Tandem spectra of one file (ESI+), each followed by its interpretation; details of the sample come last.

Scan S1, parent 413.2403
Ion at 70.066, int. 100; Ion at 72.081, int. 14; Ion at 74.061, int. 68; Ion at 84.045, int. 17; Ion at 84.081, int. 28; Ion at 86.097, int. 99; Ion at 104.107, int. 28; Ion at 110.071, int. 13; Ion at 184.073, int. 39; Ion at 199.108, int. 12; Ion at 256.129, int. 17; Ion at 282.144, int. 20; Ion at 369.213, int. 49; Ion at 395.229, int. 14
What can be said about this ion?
Low-mass fragments fit 110.071 C5H8N3+, 104.107 C5H14NO+, 86.097 C5H12N+, 84.081 C5H10N+, 84.045 C4H6NO+, 74.061 C3H8NO+, 72.081 C4H10N+, 70.066 C4H8N+. RT 2.4 min.

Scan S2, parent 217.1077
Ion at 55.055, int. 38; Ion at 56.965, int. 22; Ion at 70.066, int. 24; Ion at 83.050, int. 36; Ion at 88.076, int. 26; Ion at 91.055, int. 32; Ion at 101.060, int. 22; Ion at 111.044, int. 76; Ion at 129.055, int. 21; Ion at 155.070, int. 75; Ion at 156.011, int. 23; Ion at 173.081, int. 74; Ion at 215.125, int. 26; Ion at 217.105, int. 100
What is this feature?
Neutral losses: C6H10O5 to 55.055. Low-mass fragments fit 129.055 C6H9O3+, 111.044 C6H7O2+, 101.060 C5H9O2+, 88.076 C4H10NO+, 83.050 C5H7O+, 70.066 C4H8N+, 55.055 C4H7+. RT 2.4 min.

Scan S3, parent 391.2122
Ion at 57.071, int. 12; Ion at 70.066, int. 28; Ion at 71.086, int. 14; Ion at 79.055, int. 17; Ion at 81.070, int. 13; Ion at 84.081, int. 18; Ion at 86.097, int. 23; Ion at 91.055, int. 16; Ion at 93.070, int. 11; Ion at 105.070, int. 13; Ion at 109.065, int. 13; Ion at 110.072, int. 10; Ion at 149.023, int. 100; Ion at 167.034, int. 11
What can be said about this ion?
Low-mass fragments fit 110.072 C5H8N3+, 109.065 C7H9O+, 105.070 C8H9+, 93.070 C7H9+, 91.055 C7H7+, 86.097 C5H12N+, 84.081 C5H10N+, 81.070 C6H9+, 79.055 C6H7+, 71.086 C5H11+, 70.066 C4H8N+, 57.071 C4H9+. RT 2.4 min.

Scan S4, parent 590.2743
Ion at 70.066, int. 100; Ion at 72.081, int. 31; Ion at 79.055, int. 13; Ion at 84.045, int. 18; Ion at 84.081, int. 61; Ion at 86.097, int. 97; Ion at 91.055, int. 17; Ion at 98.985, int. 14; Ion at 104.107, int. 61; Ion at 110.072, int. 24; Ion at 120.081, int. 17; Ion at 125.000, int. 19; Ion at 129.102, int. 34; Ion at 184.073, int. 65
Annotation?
Low-mass fragments fit 129.102 C6H13N2O+, 120.081 C8H10N+, 110.072 C5H8N3+, 104.107 C5H14NO+, 91.055 C7H7+, 86.097 C5H12N+, 84.081 C5H10N+, 84.045 C4H6NO+, 79.055 C6H7+, 72.081 C4H10N+, 70.066 C4H8N+. RT 2.4 min.

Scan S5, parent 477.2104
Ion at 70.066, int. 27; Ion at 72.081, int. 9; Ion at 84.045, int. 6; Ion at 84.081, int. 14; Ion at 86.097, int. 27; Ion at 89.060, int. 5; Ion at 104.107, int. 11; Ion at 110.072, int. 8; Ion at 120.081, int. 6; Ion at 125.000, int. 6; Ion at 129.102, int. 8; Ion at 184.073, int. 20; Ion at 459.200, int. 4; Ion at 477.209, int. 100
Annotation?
Low-mass fragments fit 120.081 C8H10N+, 110.072 C5H8N3+, 104.107 C5H14NO+, 89.060 C4H9O2+, 86.097 C5H12N+, 84.081 C5H10N+, 84.045 C4H6NO+, 72.081 C4H10N+, 70.066 C4H8N+. RT 2.4 min.

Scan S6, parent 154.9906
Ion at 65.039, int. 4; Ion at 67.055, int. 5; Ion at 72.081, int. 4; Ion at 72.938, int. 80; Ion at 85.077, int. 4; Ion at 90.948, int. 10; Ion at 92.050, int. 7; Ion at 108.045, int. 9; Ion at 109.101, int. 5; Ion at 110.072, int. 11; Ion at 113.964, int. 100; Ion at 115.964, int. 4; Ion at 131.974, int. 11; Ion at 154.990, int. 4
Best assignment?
Likely inorganic or metal-containing ion. Estimated probability 0.80. RT 2.4 min.

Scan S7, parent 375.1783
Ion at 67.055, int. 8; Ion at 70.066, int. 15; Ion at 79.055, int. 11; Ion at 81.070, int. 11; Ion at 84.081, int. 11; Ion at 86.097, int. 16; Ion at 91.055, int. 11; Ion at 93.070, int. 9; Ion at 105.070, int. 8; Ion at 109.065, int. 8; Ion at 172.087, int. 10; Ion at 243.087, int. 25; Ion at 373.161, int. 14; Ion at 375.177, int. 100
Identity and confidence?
Low-mass fragments fit 172.087 C10H10N3+, 109.065 C7H9O+, 105.070 C8H9+, 93.070 C7H9+, 91.055 C7H7+, 86.097 C5H12N+, 84.081 C5H10N+, 81.070 C6H9+, 79.055 C6H7+, 70.066 C4H8N+, 67.055 C5H7+. RT 2.4 min.

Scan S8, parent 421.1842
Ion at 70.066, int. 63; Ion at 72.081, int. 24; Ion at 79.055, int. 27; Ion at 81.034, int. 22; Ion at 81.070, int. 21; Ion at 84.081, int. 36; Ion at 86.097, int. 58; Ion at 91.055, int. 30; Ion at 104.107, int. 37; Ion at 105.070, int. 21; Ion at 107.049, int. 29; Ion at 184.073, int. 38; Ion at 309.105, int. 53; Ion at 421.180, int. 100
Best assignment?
Low-mass fragments fit 107.049 C7H7O+, 105.070 C8H9+, 104.107 C5H14NO+, 91.055 C7H7+, 86.097 C5H12N+, 84.081 C5H10N+, 81.070 C6H9+, 81.034 C5H5O+, 79.055 C6H7+, 72.081 C4H10N+, 70.066 C4H8N+. RT 2.4 min.

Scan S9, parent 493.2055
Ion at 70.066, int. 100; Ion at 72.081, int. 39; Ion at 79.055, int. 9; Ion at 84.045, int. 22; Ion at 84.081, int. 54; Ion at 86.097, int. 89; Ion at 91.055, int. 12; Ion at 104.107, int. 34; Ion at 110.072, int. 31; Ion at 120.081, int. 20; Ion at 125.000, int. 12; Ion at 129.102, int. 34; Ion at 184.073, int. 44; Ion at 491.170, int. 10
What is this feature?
Low-mass fragments fit 129.102 C6H13N2O+, 120.081 C8H10N+, 110.072 C5H8N3+, 104.107 C5H14NO+, 91.055 C7H7+, 86.097 C5H12N+, 84.081 C5H10N+, 84.045 C4H6NO+, 79.055 C6H7+, 72.081 C4H10N+, 70.066 C4H8N+. RT 2.4 min.

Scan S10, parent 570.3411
Ion at 60.081, int. 15 C3H10N+; Ion at 70.066, int. 7 C4H8N+; Ion at 71.074, int. 6; Ion at 86.097, int. 52 C5H12N+; Ion at 104.107, int. 89 C5H14NO+; Ion at 105.111, int. 4; Ion at 125.000, int. 28 C2H6O4P+; Ion at 184.073, int. 100 C5H15NO4P+; Ion at 185.077, int. 5; Ion at 412.209, int. 7 C17H35NO8P+ (loss of C9H18O2); Ion at 452.240, int. 8 C20H39NO8P+ (loss of C6H14O2); Ion at 534.319, int. 6 C26H49NO8P+ (loss of 2 H2O); Ion at 552.329, int. 9 C26H51NO9P+ (loss of H2O); Ion at 570.340, int. 11 C26H53NO10P+ (precursor)
Annotation?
A weak lead: LPC 18:1;O3, C26H52NO10P, [M+H]+. A better scan would help confirm this. Estimated probability 0.86. RT 2.4 min.

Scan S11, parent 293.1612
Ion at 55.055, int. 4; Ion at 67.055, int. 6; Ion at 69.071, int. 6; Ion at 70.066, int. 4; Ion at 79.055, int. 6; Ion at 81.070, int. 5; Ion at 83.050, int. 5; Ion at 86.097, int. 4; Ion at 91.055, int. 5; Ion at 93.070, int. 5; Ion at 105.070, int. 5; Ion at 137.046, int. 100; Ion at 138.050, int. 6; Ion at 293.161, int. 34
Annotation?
Low-mass fragments fit 91.055 C7H7+, 79.055 C6H7+, 69.071 C5H9+, 67.055 C5H7+. RT 2.4 min.

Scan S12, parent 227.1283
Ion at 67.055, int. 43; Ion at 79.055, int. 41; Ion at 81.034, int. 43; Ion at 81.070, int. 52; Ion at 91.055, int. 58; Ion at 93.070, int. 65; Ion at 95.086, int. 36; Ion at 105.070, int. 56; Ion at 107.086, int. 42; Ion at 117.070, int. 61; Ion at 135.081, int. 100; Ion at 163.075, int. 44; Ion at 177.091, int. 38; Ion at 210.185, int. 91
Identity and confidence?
Neutral losses: C5H8O4 to 95.086, C6H10O4 to 81.070. Low-mass fragments fit 107.086 C8H11+, 105.070 C8H9+, 95.086 C7H11+, 93.070 C7H9+, 91.055 C7H7+, 81.070 C6H9+, 81.034 C5H5O+, 79.055 C6H7+, 67.055 C5H7+. RT 2.4 min.

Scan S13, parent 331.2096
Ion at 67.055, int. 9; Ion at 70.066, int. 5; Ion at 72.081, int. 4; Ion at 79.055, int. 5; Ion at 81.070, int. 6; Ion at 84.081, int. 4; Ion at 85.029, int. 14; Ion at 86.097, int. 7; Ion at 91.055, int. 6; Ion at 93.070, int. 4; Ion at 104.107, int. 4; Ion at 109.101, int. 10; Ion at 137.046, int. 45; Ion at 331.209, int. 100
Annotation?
Low-mass fragments fit 109.101 C8H13+, 104.107 C5H14NO+, 93.070 C7H9+, 91.055 C7H7+, 86.097 C5H12N+, 85.029 C4H5O2+, 84.081 C5H10N+, 81.070 C6H9+, 79.055 C6H7+, 72.081 C4H10N+, 70.066 C4H8N+, 67.055 C5H7+. RT 2.4 min.

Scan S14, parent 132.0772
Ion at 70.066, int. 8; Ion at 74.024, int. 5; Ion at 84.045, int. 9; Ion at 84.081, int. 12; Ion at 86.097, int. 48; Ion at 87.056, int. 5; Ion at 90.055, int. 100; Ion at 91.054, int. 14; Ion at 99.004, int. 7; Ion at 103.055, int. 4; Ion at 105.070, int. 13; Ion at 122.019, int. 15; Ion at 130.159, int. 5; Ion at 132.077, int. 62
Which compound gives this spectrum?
Likely Creatine, CN(CC(=O)O)C(=N)N (C4H9N3O2, [M+H]+). RT 2.4 min.

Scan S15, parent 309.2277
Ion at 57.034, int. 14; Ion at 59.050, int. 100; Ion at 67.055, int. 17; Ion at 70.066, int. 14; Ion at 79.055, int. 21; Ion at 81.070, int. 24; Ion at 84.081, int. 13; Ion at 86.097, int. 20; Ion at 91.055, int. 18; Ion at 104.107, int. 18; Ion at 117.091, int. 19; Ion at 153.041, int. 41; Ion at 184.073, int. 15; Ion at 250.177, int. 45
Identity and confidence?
Low-mass fragments fit 117.091 C6H13O2+, 104.107 C5H14NO+, 91.055 C7H7+, 86.097 C5H12N+, 84.081 C5H10N+, 81.070 C6H9+, 79.055 C6H7+, 70.066 C4H8N+, 67.055 C5H7+, 59.050 C3H7O+, 57.034 C3H5O+. RT 2.4 min.

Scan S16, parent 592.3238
Ion at 60.081, int. 13 C3H10N+; Ion at 70.066, int. 49 C4H8N+; Ion at 72.081, int. 14 C4H10N+; Ion at 84.045, int. 11 C4H6NO+; Ion at 84.081, int. 36 C5H10N+; Ion at 86.097, int. 71 C5H12N+; Ion at 104.107, int. 100 C5H14NO+; Ion at 110.072, int. 16; Ion at 120.081, int. 10 C8H10N+; Ion at 125.000, int. 16 C2H6O4P+; Ion at 129.102, int. 21; Ion at 184.073, int. 65 C5H15NO4P+; Ion at 533.249, int. 18; Ion at 592.323, int. 19 C28H51NO10P+ (precursor)
Identity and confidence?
[M+H]+ of C28H50NO10P; a weak lead is 2-(prostaglandin H2)-glycero-3-phosphocholine, CCCCCC(O)C=CC1C2CC(OO2)C1CC=CCCCC(=O)OC(CO)COP(=O)([O-])OCC[N+](C)(C)C or something close to it. Estimated probability 0.51. RT 2.4 min.
Candidates for C28H50NO10P [M+H]+, with the chance of each: 2-(prostaglandin H2)-glycero-3-phosphocholine, CCCCCC(O)C=CC1C2CC(OO2)C1CC=CCCCC(=O)OC(CO)COP(=O)([O-])OCC[N+](C)(C)C: 16%; 2-(prostaglandin E2)-glycero-3-phosphocholine, CCCCCC(O)C=CC1C(O)CC(=O)C1CC=CCCCC(=O)OC(CO)COP(=O)([O-])OCC[N+](C)(C)C: 12%; none of these: 72%

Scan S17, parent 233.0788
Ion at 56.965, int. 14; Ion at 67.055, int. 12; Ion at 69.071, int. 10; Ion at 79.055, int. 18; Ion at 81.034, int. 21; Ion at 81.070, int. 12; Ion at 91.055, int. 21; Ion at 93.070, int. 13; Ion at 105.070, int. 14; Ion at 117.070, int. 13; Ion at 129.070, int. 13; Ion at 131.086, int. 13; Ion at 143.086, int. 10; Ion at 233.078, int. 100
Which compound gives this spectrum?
Low-mass fragments fit 131.086 C10H11+, 117.070 C9H9+, 105.070 C8H9+, 93.070 C7H9+, 91.055 C7H7+, 81.070 C6H9+, 81.034 C5H5O+, 79.055 C6H7+, 69.071 C5H9+, 67.055 C5H7+. RT 2.4 min.

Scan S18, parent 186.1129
Ion at 69.071, int. 11 C5H9+ (loss of C4H7NO3); Ion at 72.081, int. 11 C4H10N+ (loss of C5H6O3); Ion at 80.050, int. 12 C5H6N+ (loss of C4H10O3); Ion at 81.070, int. 14 C6H9+ (loss of C3H7NO3); Ion at 84.045, int. 15 C4H6NO+ (loss of C5H10O2); Ion at 84.081, int. 23 C5H10N+ (loss of C4H6O3); Ion at 84.960, int. 19; Ion at 86.097, int. 12 C5H12N+ (loss of C4H4O3); Ion at 114.957, int. 12; Ion at 116.972, int. 11; Ion at 122.097, int. 18 C8H12N+ (loss of CH2O2 + H2O); Ion at 140.107, int. 100 C8H14NO+ (loss of CH2O2); Ion at 184.133, int. 17; Ion at 186.113, int. 63 C9H16NO3+ (precursor)
Annotation?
Likely formula C9H15NO3 ([M+H]+, ion C9H16NO3+). A better scan would help confirm this. Estimated probability 0.73. RT 2.4 min.

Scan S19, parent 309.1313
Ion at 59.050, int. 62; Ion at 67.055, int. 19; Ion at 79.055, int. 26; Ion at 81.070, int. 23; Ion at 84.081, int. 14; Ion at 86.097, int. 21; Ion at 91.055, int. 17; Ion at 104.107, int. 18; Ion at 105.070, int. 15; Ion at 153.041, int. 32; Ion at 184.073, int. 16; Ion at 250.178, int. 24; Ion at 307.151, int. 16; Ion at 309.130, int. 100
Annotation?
Low-mass fragments fit 105.070 C8H9+, 104.107 C5H14NO+, 91.055 C7H7+, 86.097 C5H12N+, 84.081 C5H10N+, 81.070 C6H9+, 79.055 C6H7+, 67.055 C5H7+, 59.050 C3H7O+. RT 2.4 min.

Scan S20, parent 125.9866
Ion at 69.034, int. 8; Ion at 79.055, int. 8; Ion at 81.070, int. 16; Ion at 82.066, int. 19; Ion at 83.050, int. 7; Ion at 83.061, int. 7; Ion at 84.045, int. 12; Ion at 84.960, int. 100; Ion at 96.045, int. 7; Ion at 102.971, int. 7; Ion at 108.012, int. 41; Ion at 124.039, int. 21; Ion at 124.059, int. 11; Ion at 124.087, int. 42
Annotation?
Unassigned. RT 2.4 min.

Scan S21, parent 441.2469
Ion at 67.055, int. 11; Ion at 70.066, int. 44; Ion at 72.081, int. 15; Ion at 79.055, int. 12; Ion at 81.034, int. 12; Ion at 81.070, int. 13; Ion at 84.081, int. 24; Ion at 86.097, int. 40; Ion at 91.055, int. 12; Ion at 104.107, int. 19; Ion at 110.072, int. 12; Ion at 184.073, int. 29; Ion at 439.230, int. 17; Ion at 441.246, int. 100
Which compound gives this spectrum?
Low-mass fragments fit 110.072 C5H8N3+, 104.107 C5H14NO+, 91.055 C7H7+, 86.097 C5H12N+, 84.081 C5H10N+, 81.070 C6H9+, 81.034 C5H5O+, 79.055 C6H7+, 72.081 C4H10N+, 70.066 C4H8N+, 67.055 C5H7+. RT 2.4 min.

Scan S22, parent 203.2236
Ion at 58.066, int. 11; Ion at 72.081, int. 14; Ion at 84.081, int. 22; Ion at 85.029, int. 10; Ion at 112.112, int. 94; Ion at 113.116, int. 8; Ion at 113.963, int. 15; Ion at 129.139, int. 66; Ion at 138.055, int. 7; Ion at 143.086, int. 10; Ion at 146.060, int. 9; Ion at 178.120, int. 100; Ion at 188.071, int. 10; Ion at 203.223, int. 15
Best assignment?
Best ion formula, uncertain: C10H27N4+. A better scan would help confirm this. Some main peaks are unassigned, so the spectrum may be mixed. RT 2.4 min.

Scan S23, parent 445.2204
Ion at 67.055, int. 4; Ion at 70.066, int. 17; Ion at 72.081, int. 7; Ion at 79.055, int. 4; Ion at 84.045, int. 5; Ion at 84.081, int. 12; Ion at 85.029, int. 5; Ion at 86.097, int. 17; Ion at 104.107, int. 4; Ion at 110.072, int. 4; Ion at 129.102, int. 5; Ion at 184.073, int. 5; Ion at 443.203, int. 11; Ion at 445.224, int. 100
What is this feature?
Low-mass fragments fit 129.102 C6H13N2O+, 110.072 C5H8N3+, 104.107 C5H14NO+, 86.097 C5H12N+, 85.029 C4H5O2+, 84.081 C5H10N+, 84.045 C4H6NO+, 79.055 C6H7+, 72.081 C4H10N+, 70.066 C4H8N+, 67.055 C5H7+. RT 2.4 min.

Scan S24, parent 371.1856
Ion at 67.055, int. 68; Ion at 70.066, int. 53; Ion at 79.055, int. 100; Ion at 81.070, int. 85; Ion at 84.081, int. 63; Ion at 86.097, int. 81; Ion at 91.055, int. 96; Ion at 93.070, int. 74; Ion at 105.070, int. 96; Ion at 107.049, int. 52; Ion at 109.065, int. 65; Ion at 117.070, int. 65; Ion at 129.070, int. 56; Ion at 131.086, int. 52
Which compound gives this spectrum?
Low-mass fragments fit 131.086 C10H11+, 129.070 C10H9+, 117.070 C9H9+, 109.065 C7H9O+, 107.049 C7H7O+, 105.070 C8H9+, 93.070 C7H9+, 91.055 C7H7+, 86.097 C5H12N+, 84.081 C5H10N+, 81.070 C6H9+, 79.055 C6H7+, 70.066 C4H8N+, 67.055 C5H7+. Candidate ion formulas, none certain: C23H23N4O+ 0.41. RT 2.4 min.

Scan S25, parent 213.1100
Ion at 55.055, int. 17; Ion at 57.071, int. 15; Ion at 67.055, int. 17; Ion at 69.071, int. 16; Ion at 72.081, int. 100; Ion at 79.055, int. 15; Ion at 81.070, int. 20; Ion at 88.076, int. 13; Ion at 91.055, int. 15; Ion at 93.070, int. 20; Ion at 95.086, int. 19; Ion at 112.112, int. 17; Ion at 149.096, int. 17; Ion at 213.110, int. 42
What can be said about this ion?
Low-mass fragments fit 88.076 C4H10NO+, 72.081 C4H10N+, 69.071 C5H9+, 57.071 C4H9+, 55.055 C4H7+. RT 2.4 min.

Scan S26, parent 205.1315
Ion at 72.081, int. 3 C4H10N+ (loss of C6H8NNaO); Ion at 84.081, int. 3 C5H10N+ (loss of C5H8NNaO); Ion at 85.029, int. 3; Ion at 91.055, int. 3 C7H7+ (loss of C3H11N2NaO); Ion at 112.112, int. 11 C7H14N+ (loss of C3H4NNaO); Ion at 113.964, int. 4; Ion at 115.964, int. 2; Ion at 129.139, int. 10 C7H17N2+ (loss of C3HNaO); Ion at 138.055, int. 3; Ion at 146.060, int. 3; Ion at 178.120, int. 48 C9H17NNaO+ (loss of HCN); Ion at 179.124, int. 6; Ion at 188.071, int. 4; Ion at 205.131, int. 100 C10H18N2NaO+ (precursor)
What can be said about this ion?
Composition C10H18N2NaO+; not identified further. A better scan would help confirm this. Estimated probability 0.91. RT 2.4 min.

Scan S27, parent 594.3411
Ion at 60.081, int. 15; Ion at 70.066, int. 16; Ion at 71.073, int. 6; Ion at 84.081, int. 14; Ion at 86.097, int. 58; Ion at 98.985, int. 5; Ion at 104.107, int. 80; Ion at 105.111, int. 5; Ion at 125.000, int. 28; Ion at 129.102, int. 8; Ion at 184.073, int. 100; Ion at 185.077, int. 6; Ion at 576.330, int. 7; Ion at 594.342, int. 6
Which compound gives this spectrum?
Low-mass fragments fit 129.102 C6H13N2O+, 104.107 C5H14NO+, 86.097 C5H12N+, 84.081 C5H10N+, 70.066 C4H8N+, 60.081 C3H10N+. RT 2.5 min.

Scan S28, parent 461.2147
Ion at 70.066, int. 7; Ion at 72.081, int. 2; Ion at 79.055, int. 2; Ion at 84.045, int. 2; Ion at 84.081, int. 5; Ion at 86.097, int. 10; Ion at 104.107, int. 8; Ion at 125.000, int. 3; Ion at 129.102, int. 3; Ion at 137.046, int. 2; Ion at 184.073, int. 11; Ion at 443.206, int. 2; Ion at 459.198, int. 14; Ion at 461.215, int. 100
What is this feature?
Neutral losses: H2O to 443.206. Low-mass fragments fit 137.046 C5H5N4O+, 129.102 C6H13N2O+, 104.107 C5H14NO+, 86.097 C5H12N+, 84.081 C5H10N+, 84.045 C4H6NO+, 79.055 C6H7+, 72.081 C4H10N+, 70.066 C4H8N+. RT 2.5 min.

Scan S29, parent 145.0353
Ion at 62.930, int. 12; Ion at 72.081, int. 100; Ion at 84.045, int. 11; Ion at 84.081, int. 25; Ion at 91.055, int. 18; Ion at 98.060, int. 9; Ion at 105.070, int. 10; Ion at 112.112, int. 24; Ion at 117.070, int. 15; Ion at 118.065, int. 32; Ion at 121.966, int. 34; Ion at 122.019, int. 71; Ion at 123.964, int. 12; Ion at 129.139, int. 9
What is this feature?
Unknown. RT 2.5 min.

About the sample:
Organism or sample type: Mus musculus
Instrument: Q Exactive
Method: C8 column, positive mode, Q Exactive
Material: heart slices
Latitude and longitude as deposited: 35.19 N, 97.44 W
Extract: methanol-water (1:1)
Dataset: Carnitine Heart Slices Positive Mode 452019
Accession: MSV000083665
